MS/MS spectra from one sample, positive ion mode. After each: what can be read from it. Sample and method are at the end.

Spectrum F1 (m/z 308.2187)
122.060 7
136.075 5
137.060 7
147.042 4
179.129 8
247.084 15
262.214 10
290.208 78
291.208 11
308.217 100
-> Mass differences fit H2O to 290.208, CH2O2 to 262.214. Tentative formulas, best first: C16H31NNaO3+, score 0.08. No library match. Retention time: 284 s.

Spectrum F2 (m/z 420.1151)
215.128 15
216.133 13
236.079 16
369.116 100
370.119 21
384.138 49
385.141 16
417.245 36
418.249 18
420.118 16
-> Tentative composition C18H17ClF2N7O+. Retention time: 350 s.

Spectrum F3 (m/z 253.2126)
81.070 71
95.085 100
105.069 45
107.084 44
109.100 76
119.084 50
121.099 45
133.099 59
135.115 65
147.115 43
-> Formula: undetermined. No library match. Retention time: 320 s.

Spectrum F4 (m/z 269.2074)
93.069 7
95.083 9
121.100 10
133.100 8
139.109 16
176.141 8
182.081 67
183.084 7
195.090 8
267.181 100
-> Formula: undetermined. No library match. Retention time: 327 s.

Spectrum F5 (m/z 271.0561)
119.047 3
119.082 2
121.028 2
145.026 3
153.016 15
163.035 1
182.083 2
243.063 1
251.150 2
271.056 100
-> Formula: undetermined. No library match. Retention time: 295 s.

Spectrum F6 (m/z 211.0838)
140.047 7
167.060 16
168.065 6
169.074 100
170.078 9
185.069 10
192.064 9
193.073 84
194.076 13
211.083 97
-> Mass differences fit H2O to 193.073, C2H2O to 169.074. Tentative formulas, best first: C8H11N4O3+, score 0.17. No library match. Retention time: 319 s.

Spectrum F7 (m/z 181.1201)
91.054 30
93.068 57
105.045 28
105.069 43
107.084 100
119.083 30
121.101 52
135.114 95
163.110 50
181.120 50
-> Mass differences fit H2O to 163.110, CH2O2 to 135.114. Small ions: 121.101 C9H13+, 105.069 C8H9+, 91.054 C7H7+. Tentative formulas, best first: C9H18NaO2+, score 0.16. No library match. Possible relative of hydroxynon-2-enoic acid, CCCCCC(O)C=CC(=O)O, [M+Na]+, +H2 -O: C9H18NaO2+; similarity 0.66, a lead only. Retention time: 310 s.

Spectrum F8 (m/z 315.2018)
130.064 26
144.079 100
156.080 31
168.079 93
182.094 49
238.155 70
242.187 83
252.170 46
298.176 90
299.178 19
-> Mass differences fit NH3 to 298.176. Formula: undetermined. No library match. Retention time: 309 s.

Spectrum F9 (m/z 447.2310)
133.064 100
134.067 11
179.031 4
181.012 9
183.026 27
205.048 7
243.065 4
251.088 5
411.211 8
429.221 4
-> Formula: undetermined. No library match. Retention time: 335 s.

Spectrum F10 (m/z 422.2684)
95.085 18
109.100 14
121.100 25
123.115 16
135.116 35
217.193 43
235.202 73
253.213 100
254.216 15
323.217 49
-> Small ions: 95.085 C7H11+. Formula: undetermined. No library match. Retention time: 324 s.

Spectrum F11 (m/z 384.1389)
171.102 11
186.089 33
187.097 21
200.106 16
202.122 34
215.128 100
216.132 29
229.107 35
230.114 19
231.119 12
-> Small ions: 171.102 C9H15O3+. Formula: undetermined. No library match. Retention time: 351 s.

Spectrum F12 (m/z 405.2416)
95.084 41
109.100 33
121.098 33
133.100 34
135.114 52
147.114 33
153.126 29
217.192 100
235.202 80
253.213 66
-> Small ions: 133.100 C10H13+. Formula: undetermined. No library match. Retention time: 317 s.

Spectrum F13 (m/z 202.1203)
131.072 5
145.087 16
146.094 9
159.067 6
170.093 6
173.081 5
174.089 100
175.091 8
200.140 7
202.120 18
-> Tentative composition C13H16NO+. Much of the strong signal is not assigned to this ion. Retention time: 325 s.

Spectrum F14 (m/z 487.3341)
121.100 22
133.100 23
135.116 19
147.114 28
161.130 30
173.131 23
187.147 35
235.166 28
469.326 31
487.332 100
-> Small ions: 133.100 C10H13+. Formula: undetermined. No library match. Retention time: 348 s.

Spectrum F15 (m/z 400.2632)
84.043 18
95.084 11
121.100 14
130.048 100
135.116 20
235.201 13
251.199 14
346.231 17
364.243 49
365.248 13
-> Mass differences fit 2 H2O to 364.243, 3 H2O to 346.231. Small ions: 121.100 C9H13+. Formula: undetermined. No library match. Retention time: 331 s.

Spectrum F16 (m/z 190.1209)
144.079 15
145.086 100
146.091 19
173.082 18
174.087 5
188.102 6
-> Mass differences fit C2H6O to 144.079. Small ions: 145.086 C7H13O3+. Formula: undetermined. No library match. Retention time: 278 s.

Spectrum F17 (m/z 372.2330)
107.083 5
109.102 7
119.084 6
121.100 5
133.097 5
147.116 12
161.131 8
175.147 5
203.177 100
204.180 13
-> Small ions: 147.116 C11H15+, 109.102 C8H13+. Formula: undetermined. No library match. Retention time: 336 s.

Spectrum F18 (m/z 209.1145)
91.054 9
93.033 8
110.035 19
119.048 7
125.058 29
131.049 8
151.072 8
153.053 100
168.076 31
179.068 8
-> Tentative composition C10H18NaO3+. The call may need more than this one scan. Retention time: 349 s.

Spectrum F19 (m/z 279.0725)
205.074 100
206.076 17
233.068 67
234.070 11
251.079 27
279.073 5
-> Mass differences fit CH2O2 to 233.068. Tentative formulas, best first: C9H16N2O6P+, score 0.09. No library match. Retention time: 307 s.

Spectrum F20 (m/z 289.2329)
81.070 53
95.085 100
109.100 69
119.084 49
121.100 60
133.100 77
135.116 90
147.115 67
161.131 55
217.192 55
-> Small ions: 81.070 C6H9+. Formula: undetermined. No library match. Retention time: 318 s.

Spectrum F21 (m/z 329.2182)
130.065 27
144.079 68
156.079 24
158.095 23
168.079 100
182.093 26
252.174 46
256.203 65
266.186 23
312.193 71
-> Formula: undetermined. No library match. Retention time: 329 s.

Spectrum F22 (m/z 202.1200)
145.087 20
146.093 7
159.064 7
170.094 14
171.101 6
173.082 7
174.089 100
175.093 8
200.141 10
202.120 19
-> Mass differences fit C2H4 to 174.089, CH4O to 170.094. Formula: undetermined. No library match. Retention time: 292 s.

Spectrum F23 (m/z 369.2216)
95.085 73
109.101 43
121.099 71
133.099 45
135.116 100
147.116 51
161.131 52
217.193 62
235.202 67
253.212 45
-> Small ions: 109.101 C8H13+, 95.085 C7H11+. Formula: undetermined. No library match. Retention time: 321 s.

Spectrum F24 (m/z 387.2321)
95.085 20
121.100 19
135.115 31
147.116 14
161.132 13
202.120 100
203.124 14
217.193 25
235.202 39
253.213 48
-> Small ions: 161.132 C12H17+, 147.116 C11H15+, 95.085 C7H11+. Formula: undetermined. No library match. Retention time: 323 s.

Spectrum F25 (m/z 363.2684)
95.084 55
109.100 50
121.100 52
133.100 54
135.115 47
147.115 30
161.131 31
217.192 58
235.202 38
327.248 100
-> Mass differences fit 2 H2O to 327.248. Formula: undetermined. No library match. Retention time: 305 s.

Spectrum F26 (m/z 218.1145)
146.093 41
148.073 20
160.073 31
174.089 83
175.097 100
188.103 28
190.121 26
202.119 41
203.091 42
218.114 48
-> Mass differences fit CH2O to 188.103. Tentative formulas, best first: C8H16N3O4+, score 0.09. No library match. Retention time: 285 s.

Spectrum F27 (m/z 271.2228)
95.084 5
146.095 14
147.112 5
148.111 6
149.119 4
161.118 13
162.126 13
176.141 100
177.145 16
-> Formula: undetermined. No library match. Retention time: 318 s.

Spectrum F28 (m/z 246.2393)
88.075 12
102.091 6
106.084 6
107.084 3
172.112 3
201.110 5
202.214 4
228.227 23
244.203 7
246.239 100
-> Formula: undetermined. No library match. Retention time: 303 s.

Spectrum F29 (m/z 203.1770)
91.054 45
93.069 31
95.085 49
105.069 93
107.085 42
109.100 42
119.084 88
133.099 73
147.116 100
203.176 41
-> Small ions: 109.100 C8H13+, 107.085 C8H11+, 95.085 C7H11+, 93.069 C7H9+. Formula: undetermined. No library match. Retention time: 333 s.

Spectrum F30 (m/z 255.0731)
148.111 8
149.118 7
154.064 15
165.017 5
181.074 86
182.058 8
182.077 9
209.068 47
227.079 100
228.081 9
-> Mass differences fit CO to 227.079, CH2O2 to 209.068. Formula: undetermined. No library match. Retention time: 303 s.

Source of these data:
Source given for the study: food metagenome
Mass spectrometer: maXis
Preparation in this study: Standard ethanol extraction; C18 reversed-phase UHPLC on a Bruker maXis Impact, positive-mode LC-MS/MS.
Sample metadata: material: sumac; extract: ethanol; method: C18 RP-UHPLC, positive mode, maXis Impact
Study: GFOP - Food - Plate10 complex condiments
